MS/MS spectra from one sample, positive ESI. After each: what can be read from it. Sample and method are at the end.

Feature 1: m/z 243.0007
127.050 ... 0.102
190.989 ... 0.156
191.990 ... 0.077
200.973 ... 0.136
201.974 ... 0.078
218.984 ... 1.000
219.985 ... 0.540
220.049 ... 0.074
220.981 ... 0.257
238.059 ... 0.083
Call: Reads as inorganic or metal-containing ion. Confidence 0.80. Elutes at 26 s.

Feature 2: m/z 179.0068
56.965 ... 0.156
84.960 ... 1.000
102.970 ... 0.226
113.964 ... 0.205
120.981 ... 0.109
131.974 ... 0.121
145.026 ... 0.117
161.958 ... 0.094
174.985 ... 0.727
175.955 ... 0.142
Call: No formula scored well. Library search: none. Elutes at 41 s.

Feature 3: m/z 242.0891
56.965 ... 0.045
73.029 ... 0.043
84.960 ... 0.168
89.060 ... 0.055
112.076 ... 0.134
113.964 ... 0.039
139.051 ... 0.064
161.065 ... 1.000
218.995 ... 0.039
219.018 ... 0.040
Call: Small ions: 112.076 C6H10NO+, 89.060 C4H9O2+. No formula scored well. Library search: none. Elutes at 58 s.

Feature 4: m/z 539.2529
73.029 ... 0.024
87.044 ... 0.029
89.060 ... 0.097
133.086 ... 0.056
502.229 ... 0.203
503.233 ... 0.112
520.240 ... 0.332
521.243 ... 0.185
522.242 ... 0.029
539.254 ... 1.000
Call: Precursor loses H2O to 521.243, 2 H2O to 503.233. Small ions: 89.060 C4H9O2+, 87.044 C4H7O2+, 73.029 C3H5O2+. Possible markers: 89.060 (polyethylene glycol unit). No formula scored well. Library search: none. Elutes at 261 s.

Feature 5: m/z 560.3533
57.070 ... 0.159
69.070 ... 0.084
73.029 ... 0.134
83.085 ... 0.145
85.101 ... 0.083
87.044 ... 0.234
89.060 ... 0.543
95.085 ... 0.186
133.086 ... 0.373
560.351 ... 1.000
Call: Small ions: 95.085 C7H11+, 89.060 C4H9O2+, 87.044 C4H7O2+, 85.101 C6H13+, 83.085 C6H11+, 73.029 C3H5O2+, 69.070 C5H9+, 57.070 C4H9+. Possible markers: 89.060 (polyethylene glycol unit). Formula candidates: C27H50N3O9+ 0.09. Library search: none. Elutes at 469 s.

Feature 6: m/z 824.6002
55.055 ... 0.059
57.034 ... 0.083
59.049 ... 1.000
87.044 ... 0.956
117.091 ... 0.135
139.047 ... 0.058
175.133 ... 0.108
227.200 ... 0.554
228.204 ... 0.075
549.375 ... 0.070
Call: Small ions: 117.091 C6H13O2+, 87.044 C4H7O2+, 59.049 C3H7O+, 57.034 C3H5O+, 55.055 C4H7+. No formula scored well. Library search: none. Elutes at 552 s.

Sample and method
Source: Homo sapiens
MS platform: Q Exactive
Study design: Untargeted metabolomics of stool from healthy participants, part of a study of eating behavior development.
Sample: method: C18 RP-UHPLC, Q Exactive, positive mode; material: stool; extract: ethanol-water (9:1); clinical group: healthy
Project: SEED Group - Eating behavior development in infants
